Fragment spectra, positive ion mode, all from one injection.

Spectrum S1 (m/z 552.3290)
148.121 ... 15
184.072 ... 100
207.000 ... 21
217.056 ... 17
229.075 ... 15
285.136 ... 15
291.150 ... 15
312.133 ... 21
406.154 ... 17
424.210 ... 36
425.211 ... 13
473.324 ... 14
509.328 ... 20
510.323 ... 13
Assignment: Best ion formula, uncertain: C26H51NO9P+. This scan alone may not settle the call. RT 5.1 min.

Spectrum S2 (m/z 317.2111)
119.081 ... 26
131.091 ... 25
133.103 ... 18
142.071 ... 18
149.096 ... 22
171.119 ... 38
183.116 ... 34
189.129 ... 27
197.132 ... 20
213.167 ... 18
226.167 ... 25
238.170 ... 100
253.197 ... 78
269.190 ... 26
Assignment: Ion C20H29O3+, likely [M+H]+ of C20H28O3; structure open. Much of the strong signal is not assigned to this ion. RT 5.2 min.

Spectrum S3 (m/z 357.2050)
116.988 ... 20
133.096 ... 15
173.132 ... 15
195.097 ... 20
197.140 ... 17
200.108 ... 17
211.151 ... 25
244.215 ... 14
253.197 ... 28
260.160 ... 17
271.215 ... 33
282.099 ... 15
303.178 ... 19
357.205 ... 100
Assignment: Composition C20H30NaO4+; not identified further. This ion alone may not settle the call. Much of the strong signal is not assigned to this ion. RT 5.2 min.

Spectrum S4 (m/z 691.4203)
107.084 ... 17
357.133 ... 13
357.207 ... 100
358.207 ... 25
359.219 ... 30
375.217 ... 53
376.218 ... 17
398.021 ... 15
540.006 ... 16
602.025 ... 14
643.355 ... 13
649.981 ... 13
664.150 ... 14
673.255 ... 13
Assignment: Composition C40H60NaO8+; not identified further. This scan alone may not settle the call. RT 5.2 min.
Annotated peaks: 357.207 = C22H29O4+

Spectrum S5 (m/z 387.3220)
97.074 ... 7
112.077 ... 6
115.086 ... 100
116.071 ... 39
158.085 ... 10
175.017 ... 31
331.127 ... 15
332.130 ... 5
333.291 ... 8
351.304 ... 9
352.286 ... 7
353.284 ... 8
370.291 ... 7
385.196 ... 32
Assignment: Ion C21H43N2O4+, likely [M+H]+ of C21H42N2O4; structure open. RT 5.4 min.
Annotated peaks: 115.086 = C5H11N2O+; 116.071 = C5H10NO2+; 333.291 = C21H37N2O+; 351.304 = C21H39N2O2+; 352.286 = C21H38NO3+

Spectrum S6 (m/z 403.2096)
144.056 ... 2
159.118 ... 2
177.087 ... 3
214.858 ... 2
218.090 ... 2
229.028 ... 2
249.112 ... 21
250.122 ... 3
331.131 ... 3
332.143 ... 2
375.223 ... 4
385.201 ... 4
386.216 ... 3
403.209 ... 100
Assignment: Mass differences fit H2O to 385.201. By mass alone: 159.118 C12H15+. Formula: undetermined. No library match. RT 5.4 min.

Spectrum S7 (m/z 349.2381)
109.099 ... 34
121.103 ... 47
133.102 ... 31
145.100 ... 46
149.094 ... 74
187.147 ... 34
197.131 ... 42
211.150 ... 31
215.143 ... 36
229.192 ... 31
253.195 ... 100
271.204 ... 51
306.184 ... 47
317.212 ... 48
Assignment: Ion C21H33O4+, likely [M+H]+ of C21H32O4; structure open. RT 5.7 min.

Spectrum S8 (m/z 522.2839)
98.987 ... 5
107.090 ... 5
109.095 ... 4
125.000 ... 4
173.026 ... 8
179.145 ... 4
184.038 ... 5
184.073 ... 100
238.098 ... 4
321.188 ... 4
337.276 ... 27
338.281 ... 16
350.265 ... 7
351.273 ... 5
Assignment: A weak lead: LPS 18:2, C24H44NO9P, [M+H]+. RT 5.7 min.
Annotated peaks: 125.000 = C2H6O4P+; 184.038 = C4H11NO5P+; 184.073 = C5H15NO4P+; 337.276 = C21H37O3+; 338.281 = C17H41NO3P+; 351.273 = C18H39O6+

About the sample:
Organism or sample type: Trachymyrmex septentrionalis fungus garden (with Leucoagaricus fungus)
MS platform: maXis
Material: fungus garden
Setting: North Carolina (colony collection site)
Method: UPLC C18 reversed phase, maXis Q-TOF, ESI positive
Extract: dichloromethane-methanol 2:1
Latitude and longitude as deposited: 34.58 N, 78.45 W
Health: healthy
Dataset: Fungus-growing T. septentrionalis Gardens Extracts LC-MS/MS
Keywords: Trachymyrmex septentrionalis
MassIVE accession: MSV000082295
